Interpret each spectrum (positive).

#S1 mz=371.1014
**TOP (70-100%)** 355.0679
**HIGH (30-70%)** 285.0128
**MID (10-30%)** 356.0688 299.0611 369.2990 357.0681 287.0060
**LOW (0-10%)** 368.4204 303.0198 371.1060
Likely siloxane background ion. Estimated probability 0.95. Eluted at 326 s.

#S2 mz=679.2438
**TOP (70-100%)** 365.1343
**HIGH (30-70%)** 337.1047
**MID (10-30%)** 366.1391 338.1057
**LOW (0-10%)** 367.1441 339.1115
Ranked ion formulas (unconfirmed): C29H43O18+ (score 0.40, explains 89%). Eluted at 337 s.

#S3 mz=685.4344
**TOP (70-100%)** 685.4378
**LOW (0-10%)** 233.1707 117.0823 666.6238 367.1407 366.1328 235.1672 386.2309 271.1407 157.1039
Ion formula C42H63NaO4P+; adduct and structure open. This ion alone may not settle the call. Eluted at 379 s.

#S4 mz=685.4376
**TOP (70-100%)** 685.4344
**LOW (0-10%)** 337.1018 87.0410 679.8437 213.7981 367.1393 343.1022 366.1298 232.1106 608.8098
Ion formula C42H63NaO4P+; adduct and structure open. This ion alone may not settle the call. Eluted at 380 s.

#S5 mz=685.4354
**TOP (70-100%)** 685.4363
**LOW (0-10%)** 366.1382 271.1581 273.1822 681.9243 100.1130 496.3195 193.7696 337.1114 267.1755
Ion formula C42H63NaO4P+; adduct and structure open. This ion alone may not settle the call. Eluted at 379 s.

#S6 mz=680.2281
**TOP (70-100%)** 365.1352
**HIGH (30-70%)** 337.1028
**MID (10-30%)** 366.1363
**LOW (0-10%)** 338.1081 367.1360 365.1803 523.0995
Ranked ion formulas (unconfirmed): C42H34NO8+ (score 0.28, explains 73%). Eluted at 175 s.

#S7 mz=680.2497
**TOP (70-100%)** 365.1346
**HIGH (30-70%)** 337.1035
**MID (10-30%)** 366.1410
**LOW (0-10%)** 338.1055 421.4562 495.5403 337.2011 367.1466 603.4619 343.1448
Ranked ion formulas (unconfirmed): C39H38NO10+ (score 0.15, explains 76%). Eluted at 246 s.

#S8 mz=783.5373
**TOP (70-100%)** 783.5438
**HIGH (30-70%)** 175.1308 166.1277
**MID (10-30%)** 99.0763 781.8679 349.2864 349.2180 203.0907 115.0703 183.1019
Tentative composition C45H77NaO7P+. This ion alone may not settle the call. Eluted at 347 s.

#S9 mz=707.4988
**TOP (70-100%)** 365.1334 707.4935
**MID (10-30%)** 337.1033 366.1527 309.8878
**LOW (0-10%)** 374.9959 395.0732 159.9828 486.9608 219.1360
Tentative composition C35H72NaO12+. This ion alone may not settle the call. Eluted at 291 s.

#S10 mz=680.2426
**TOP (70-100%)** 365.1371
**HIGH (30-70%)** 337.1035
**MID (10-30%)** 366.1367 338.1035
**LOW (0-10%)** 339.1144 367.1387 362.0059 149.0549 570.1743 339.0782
Ranked ion formulas (unconfirmed): C28H42NO18+ (score 0.13, explains 86%). Eluted at 256 s.

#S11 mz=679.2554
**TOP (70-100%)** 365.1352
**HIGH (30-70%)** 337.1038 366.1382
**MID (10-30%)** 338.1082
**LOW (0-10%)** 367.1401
Ranked ion formulas (unconfirmed): C31H44NaO15+ (score 0.11, explains 94%); C28H43N2O17+ (score 0.09, explains 94%). Eluted at 321 s.

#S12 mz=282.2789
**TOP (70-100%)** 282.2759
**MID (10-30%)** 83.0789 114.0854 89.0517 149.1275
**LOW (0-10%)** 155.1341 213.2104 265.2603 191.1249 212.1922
Ion formula C18H36NO+; adduct and structure open. This scan alone may not settle the call. Eluted at 313 s.

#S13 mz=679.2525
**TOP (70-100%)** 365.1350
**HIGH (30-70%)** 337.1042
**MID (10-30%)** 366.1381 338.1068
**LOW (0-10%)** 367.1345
Ranked ion formulas (unconfirmed): C40H39O10+ (score 0.19, explains 76%). Eluted at 361 s.

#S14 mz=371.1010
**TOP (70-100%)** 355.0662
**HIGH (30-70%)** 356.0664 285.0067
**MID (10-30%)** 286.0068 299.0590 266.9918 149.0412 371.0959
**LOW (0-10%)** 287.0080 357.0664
Likely siloxane background ion. Estimated probability 0.95. Eluted at 344 s.

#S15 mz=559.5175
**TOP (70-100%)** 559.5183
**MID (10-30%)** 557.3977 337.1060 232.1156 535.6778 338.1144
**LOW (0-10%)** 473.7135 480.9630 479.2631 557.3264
Tentative composition C34H68N2NaO2+. This ion alone may not settle the call. Eluted at 360 s.

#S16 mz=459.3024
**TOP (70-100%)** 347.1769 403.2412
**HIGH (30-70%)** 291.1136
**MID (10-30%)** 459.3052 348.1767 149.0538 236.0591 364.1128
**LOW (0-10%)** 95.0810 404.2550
Neutral losses: C4H8 to 403.2412. Likely formula C28H43O3P ([M+H]+, ion C28H44O3P+). Class: Benzene and substituted derivatives. This scan alone may not settle the call. Estimated probability 0.85. Eluted at 359 s.
Ranked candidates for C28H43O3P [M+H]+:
bis(2,4-ditert-butylphenyl) hydrogen phosphite, CC(C)(C)c1ccc(OP(O)Oc2ccc(C(C)(C)C)cc2C(C)(C)C)c(C(C)(C)C)c1: 44%
bis(3,5-ditert-butylphenyl) hydrogen phosphite, CC(C)(C)c1cc(OP(O)Oc2cc(C(C)(C)C)cc(C(C)(C)C)c2)cc(C(C)(C)C)c1: 3%
bis(3,4-ditert-butylphenyl) hydrogen phosphite, CC(C)(C)c1ccc(OP(O)Oc2ccc(C(C)(C)C)c(C(C)(C)C)c2)cc1C(C)(C)C: 3%
something else: 50%

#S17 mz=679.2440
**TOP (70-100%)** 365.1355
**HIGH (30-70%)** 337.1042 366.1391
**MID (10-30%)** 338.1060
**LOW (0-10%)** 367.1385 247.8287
Ranked ion formulas (unconfirmed): C29H43O18+ (score 0.40, explains 79%). Eluted at 368 s.

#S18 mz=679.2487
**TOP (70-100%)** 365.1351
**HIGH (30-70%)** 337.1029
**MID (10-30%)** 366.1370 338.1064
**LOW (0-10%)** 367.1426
Ranked ion formulas (unconfirmed): C29H43O18+ (score 0.08, explains 87%). Eluted at 371 s.

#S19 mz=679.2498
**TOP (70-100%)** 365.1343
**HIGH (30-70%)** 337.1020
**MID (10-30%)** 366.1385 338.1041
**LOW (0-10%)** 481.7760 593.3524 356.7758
Tentative composition C38H40NaO10+. This ion alone may not settle the call. Estimated probability 0.57. Eluted at 269 s.

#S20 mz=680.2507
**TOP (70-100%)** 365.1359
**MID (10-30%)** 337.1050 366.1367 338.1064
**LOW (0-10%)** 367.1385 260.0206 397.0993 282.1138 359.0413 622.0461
Ranked ion formulas (unconfirmed): C25H47NO18P+ (score 0.11, explains 77%). Eluted at 177 s.

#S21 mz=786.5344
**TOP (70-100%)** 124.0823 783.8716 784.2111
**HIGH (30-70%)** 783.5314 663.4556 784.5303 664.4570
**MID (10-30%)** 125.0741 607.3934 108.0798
Tentative composition C42H77NO10P+. This scan alone may not settle the call. Much of the strong signal is not assigned to this ion. Eluted at 382 s.

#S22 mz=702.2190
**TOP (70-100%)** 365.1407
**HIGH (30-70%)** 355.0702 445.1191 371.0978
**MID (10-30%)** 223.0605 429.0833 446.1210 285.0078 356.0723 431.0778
Likely siloxane background ion. This scan alone may not settle the call. Estimated probability 0.80. Eluted at 363 s.

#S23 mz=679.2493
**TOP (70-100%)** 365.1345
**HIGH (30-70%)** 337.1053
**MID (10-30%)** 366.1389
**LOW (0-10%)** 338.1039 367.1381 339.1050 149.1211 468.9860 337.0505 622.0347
Tentative composition C38H40NaO10+. This ion alone may not settle the call. Estimated probability 0.54. Eluted at 174 s.

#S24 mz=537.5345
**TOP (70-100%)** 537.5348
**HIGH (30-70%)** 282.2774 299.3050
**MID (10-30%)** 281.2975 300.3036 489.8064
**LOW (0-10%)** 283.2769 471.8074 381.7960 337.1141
Tentatively N-[2-(hexadecanoylamino)ethyl]hexadecanamide, CCCCCCCCCCCCCCCC(=O)NCCNC(=O)CCCCCCCCCCCCCCC or a related isomer (C34H68N2O2, [M+H]+). Class: Fatty Acyls. This scan alone may not settle the call. Estimated probability 0.62. Eluted at 357 s.
Ranked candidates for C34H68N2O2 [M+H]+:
N-[2-(hexadecanoylamino)ethyl]hexadecanamide, CCCCCCCCCCCCCCCC(=O)NCCNC(=O)CCCCCCCCCCCCCCC: 62%
something else: 38%

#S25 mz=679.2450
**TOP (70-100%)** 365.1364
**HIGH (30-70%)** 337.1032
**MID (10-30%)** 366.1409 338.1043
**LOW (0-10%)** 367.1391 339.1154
Ranked ion formulas (unconfirmed): C29H43O18+ (score 0.37, explains 94%). Eluted at 335 s.

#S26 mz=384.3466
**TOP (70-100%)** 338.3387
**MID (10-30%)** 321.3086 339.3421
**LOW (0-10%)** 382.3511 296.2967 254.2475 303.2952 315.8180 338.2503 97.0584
Neutral losses: CH2O2 to 338.3387. Ion formula C23H46NO3+; adduct and structure open. This scan alone may not settle the call. Estimated probability 0.92. Eluted at 329 s.

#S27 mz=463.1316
**TOP (70-100%)** 299.0604 223.0626
**HIGH (30-70%)** 225.0394 297.0804 355.0687 285.0135
**MID (10-30%)** 371.0992 300.0630 224.0596 167.0512
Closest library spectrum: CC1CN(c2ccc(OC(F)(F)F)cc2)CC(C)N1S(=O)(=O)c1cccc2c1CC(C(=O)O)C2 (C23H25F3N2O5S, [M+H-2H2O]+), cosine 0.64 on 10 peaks; too weak to name it. Eluted at 304 s.

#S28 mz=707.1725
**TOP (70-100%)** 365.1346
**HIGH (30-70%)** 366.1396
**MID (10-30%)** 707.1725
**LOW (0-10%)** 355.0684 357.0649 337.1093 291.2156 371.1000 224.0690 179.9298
Ranked ion formulas (unconfirmed): C22H35N4O22+ (score 0.13, explains 86%). Eluted at 365 s.

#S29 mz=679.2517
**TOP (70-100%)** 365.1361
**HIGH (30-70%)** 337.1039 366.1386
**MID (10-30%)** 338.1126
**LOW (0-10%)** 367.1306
Ranked ion formulas (unconfirmed): C40H39O10+ (score 0.23, explains 69%). Eluted at 295 s.

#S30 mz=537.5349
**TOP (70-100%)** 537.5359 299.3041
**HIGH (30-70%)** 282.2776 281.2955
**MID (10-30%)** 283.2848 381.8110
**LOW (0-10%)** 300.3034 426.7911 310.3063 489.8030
Fragment formulas: 310.3063 C20H40NO+, 299.3041 C18H39N2O+, 282.2776 C18H36NO+, 281.2955 C18H37N2+. Tentatively N-[2-(hexadecanoylamino)ethyl]hexadecanamide, CCCCCCCCCCCCCCCC(=O)NCCNC(=O)CCCCCCCCCCCCCCC or a related isomer (C34H68N2O2, [M+H]+). Class: Fatty Acyls. Estimated probability 0.61. Eluted at 356 s.
Ranked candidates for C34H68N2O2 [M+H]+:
N-[2-(hexadecanoylamino)ethyl]hexadecanamide, CCCCCCCCCCCCCCCC(=O)NCCNC(=O)CCCCCCCCCCCCCCC: 61%
something else: 39%

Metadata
Mass spectrometer: maXis
Sample: run type: blank
Title: DrugMetabolism
MassIVE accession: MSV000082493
